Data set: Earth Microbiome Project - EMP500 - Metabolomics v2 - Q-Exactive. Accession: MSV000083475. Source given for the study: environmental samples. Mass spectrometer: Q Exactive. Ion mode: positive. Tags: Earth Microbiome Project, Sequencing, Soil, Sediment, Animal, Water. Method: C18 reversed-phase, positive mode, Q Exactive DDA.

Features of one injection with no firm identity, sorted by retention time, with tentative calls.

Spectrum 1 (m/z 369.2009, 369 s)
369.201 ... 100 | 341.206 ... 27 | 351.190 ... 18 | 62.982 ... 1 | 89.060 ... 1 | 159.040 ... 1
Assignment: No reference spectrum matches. Ranked ion formulas (unconfirmed): C18H29N2O6+, score 0.89. The first would be C18H28N2O6 as [M+H]+. If C18H29N2O6+: fragment formulas: 351.190 C18H27N2O5+, 341.206 C17H29N2O5+. Precursor loses H2O to 351.190, CO to 341.206.

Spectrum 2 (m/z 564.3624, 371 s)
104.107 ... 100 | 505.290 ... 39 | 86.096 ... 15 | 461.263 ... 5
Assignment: Tentative composition C26H56NNaO8P+. Estimated probability 0.50.
Annotated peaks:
505.290 C23H47NaO8P+ loss of C3H9N
461.263 C21H43NaO7P+
104.107 C5H14NO+
86.096 C5H12N+

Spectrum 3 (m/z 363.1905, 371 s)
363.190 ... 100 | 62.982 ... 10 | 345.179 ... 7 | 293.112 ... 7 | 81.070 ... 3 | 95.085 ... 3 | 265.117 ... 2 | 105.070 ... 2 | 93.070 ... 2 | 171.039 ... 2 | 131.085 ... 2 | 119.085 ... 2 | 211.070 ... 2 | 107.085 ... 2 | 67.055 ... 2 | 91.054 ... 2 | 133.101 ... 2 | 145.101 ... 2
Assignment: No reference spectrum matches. No formula scored well. Precursor loses H2O to 345.179. Low-mass fragments fit 145.101 C11H13+, 133.101 C10H13+, 119.085 C9H11+, 107.085 C8H11+, 105.070 C8H9+, 95.085 C7H11+, 93.070 C7H9+, 91.054 C7H7+, 81.070 C6H9+, 67.055 C5H7+. Commonly read as 91.054 (benzyl or tropylium), though other structures fit.

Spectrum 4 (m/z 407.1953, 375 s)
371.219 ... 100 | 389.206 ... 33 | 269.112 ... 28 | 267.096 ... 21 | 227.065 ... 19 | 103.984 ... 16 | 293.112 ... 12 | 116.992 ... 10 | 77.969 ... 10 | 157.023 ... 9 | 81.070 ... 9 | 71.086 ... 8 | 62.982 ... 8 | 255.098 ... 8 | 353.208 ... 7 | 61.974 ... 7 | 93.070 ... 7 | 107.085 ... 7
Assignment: Tentative composition C21H33ClNaO4+.

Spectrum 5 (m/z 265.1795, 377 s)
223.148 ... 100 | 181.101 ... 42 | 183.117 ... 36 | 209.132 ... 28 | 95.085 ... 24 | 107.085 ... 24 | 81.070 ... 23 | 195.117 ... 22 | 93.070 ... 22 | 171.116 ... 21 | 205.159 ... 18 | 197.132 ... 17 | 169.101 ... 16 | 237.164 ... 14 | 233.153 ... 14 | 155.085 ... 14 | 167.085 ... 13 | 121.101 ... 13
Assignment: Tentative composition C16H25O3+. Estimated probability 0.80.
Annotated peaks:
233.153 C15H21O2+ loss of CH4O
205.159 C14H21O+ loss of C2H4O2
197.132 C15H17+ loss of CH8O3
195.117 C15H15+ loss of CH10O3
183.117 C14H15+ loss of C2H10O3
181.101 C14H13+ loss of C2H12O3
171.116 C13H15+ loss of C3H10O3
169.101 C13H13+ loss of C3H12O3
167.085 C13H11+ loss of C3H14O3
121.101 C9H13+
107.085 C8H11+
95.085 C7H11+
93.070 C7H9+
81.070 C6H9+

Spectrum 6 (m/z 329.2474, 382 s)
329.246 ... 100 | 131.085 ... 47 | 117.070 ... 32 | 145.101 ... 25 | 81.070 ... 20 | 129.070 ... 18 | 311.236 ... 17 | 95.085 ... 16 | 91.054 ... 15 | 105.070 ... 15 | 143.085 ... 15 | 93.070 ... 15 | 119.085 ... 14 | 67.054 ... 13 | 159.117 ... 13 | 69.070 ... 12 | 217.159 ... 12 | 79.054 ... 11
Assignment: Likely the lipid FA 22:5;O (C22H34O3, [M+H-H2O]+). Estimated probability 0.82.
Annotated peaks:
329.246 precursor
311.236 C22H31O+ loss of H2O
217.159 C15H21O+
159.117 C12H15+
145.101 C11H13+
143.085 C11H11+
129.070 C10H9+
119.085 C9H11+
117.070 C9H9+
105.070 C8H9+
95.085 C7H11+
93.070 C7H9+
91.054 C7H7+
81.070 C6H9+
79.054 C6H7+
69.070 C5H9+
67.054 C5H7+

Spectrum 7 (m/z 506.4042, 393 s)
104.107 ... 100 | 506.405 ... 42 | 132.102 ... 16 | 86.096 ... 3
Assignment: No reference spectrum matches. Ranked ion formulas (unconfirmed): C27H56NO7+, score 0.90. Low-mass fragments fit 132.102 C6H14NO2+, 104.107 C5H14NO+. Commonly read as 104.107 (choline), though other structures fit.

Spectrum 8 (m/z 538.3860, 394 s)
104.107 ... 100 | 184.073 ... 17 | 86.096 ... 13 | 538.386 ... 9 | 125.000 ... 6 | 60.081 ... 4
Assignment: Ion C27H57NO7P+, likely [M+H]+ of C27H56NO7P; structure open. Class: Glycerophospholipids. Estimated probability 0.93.
Annotated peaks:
538.386 precursor
184.073 C5H15NO4P+
125.000 C2H6O4P+
104.107 C5H14NO+
86.096 C5H12N+
60.081 C3H10N+
